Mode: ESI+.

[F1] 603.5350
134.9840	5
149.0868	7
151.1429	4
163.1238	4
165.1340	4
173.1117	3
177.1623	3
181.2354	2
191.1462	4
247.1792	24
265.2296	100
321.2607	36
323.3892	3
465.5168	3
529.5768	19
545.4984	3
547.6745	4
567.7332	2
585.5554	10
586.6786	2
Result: Ion formula C39H71O4+; adduct and structure open. This scan alone may not settle the call. Some main peaks are unassigned, so the spectrum may be mixed. It comes off at 2883 s.

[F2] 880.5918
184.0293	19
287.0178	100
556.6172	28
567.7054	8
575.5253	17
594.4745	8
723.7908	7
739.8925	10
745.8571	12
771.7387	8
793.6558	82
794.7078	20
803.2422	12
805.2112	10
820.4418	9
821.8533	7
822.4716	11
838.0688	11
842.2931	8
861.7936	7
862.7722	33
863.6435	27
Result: A weak lead: PI 36:2, C45H83O13P, [M+NH4]+. Some main peaks are unassigned, so the spectrum may be mixed. It comes off at 2894 s.

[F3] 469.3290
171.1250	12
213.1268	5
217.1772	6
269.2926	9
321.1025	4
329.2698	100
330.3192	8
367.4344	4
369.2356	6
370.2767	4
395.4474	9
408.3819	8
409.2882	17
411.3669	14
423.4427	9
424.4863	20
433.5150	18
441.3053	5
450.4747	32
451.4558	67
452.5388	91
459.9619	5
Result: Ion formula probably C28H46NaO4+. This ion alone may not settle the call. It comes off at 2900 s.

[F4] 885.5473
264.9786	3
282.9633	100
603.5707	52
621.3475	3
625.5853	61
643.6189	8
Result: Likely the lipid PI 36:2 (C45H83O13P, [M+Na]+). This scan alone may not settle the call. (p = 0.76). It comes off at 2903 s.

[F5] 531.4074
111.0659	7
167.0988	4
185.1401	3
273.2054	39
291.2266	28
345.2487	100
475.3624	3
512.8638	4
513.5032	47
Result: Ion formula probably C30H59O5S+. This scan alone may not settle the call. It comes off at 2910 s.

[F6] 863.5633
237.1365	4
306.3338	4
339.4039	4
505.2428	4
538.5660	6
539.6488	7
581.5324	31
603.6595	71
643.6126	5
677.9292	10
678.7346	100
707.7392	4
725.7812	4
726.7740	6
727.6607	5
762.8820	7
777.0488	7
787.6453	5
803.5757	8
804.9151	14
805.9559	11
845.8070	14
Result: Ion formula C45H84O13P+; adduct and structure open. This ion alone may not settle the call. Some main peaks are unassigned, so the spectrum may be mixed. It comes off at 2912 s.

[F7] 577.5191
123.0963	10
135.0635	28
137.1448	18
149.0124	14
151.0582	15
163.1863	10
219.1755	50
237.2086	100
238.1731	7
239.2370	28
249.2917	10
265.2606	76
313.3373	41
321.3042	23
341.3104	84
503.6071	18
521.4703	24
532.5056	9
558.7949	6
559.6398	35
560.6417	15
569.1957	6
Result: Ion formula C37H69O4+; adduct and structure open. This scan alone may not settle the call. Some main peaks are unassigned, so the spectrum may be mixed. It comes off at 2913 s.

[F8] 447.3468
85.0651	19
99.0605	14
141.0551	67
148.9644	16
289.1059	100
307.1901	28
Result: Ion formula probably C28H47O4+. This scan alone may not settle the call. Some main peaks are unassigned, so the spectrum may be mixed. It comes off at 2915 s.

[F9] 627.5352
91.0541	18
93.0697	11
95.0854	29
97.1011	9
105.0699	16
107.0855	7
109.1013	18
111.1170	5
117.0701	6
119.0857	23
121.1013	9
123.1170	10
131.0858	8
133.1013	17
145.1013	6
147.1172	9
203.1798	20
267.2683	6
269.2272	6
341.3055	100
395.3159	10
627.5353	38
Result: Ion formula probably C41H71O4+. It comes off at 2930 s.
Peak formulas, by exact mass: 91.0541 = C7H7+ | 93.0697 = C7H9+ | 95.0854 = C7H11+ | 97.1011 = C7H13+ | 105.0699 = C8H9+ | 107.0855 = C8H11+ | 109.1013 = C8H13+ | 111.1170 = C8H15+ | 117.0701 = C9H9+ | 119.0857 = C9H11+ | 121.1013 = C9H13+ | 123.1170 = C9H15+ | 131.0858 = C10H11+ | 133.1013 = C10H13+ | 145.1013 = C11H13+ | 147.1172 = C11H15+ | 203.1798 = C15H23+ | 267.2683 = C18H35O+ | 269.2272 = C20H29+ | 341.3055 = C21H41O3+ | 395.3159 = C24H43O4+ | 627.5353 = C41H71O4+ precursor

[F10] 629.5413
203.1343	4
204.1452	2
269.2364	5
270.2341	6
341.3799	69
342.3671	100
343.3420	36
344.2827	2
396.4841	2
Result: Ion formula probably C41H71O4+. The selected precursor is its M+2 isotope peak. It comes off at 2936 s.

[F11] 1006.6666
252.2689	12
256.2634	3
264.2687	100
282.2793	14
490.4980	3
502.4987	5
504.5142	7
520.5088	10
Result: Tentatively iGb3Cer d18:1/16:0, CCCCCCCCCCCCCC=CC(O)C(COC1OC(CO)C(OC2OC(CO)C(O)C(OC3OC(CO)C(O)C(O)C3O)C2O)C(O)C1O)NC(=O)CCCCCCCCCCCCCCC or a related isomer (C52H97NO18, [M+H-H2O]+). Class: Sphingolipids. (p = 0.53). It comes off at 2936 s.
Possible structures for C52H97NO18 [M+H-H2O]+ (probability): CCCCCCCCCCCCCC=CC(O)C(COC1OC(CO)C(OC2OC(CO)C(OC3OC(CO)C(O)C(O)C3O)C(O)C2O)C(O)C1O)NC(=O)CCCCCCCCCCCCCCC, p=0.24 | iGb3Cer d18:1/16:0, CCCCCCCCCCCCCC=CC(O)C(COC1OC(CO)C(OC2OC(CO)C(O)C(OC3OC(CO)C(O)C(O)C3O)C2O)C(O)C1O)NC(=O)CCCCCCCCCCCCCCC, p=0.06 | CCCCCCCCCCCCCC=CC(O)C(COC1OC(COC2OC(COC3OC(CO)C(O)C(O)C3O)C(O)C(O)C2O)C(O)C(O)C1O)NC(=O)CCCCCCCCCCCCCCC, p=0.04 | not listed, p=0.66
Peak formulas, by exact mass: 252.2689 = C17H34N+ | 264.2687 = C18H34N+ | 282.2793 = C18H36NO+ | 502.4987 = C34H64NO+ | 504.5142 = C34H66NO+

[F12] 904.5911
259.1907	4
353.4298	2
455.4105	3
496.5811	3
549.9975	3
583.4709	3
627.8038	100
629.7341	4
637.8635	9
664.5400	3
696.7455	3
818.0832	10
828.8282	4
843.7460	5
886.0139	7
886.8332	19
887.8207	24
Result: Ion formula probably C47H87NO13P+. Some main peaks are unassigned, so the spectrum may be mixed. It comes off at 2938 s.

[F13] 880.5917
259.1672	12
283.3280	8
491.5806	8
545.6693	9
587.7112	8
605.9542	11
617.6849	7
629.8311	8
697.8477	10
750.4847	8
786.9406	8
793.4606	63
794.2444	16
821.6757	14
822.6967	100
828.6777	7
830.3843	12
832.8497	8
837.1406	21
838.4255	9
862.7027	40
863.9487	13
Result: Ion formula probably C45H87NO13P+. Some main peaks are unassigned, so the spectrum may be mixed. It comes off at 2957 s.

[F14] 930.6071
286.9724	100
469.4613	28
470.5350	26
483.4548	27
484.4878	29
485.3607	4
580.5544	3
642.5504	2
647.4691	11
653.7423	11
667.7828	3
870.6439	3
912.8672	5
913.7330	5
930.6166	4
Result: Ion formula probably C49H89NO13P+. This scan alone may not settle the call. It comes off at 2964 s.

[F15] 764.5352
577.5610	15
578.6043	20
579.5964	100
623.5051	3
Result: Likely the lipid PS 34:1 (C40H76NO10P, [M+H]+). The selected precursor is its M+2 isotope peak. (p = 0.77). It comes off at 2973 s.

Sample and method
Organism or sample type: Homo sapiens
Acquired on: LTQ Orbitrap Velos
Method: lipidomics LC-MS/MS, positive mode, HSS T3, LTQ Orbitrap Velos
Time: 24 h
Treatment: icMERS-CoV infection
Material: primary lung fibroblasts
Data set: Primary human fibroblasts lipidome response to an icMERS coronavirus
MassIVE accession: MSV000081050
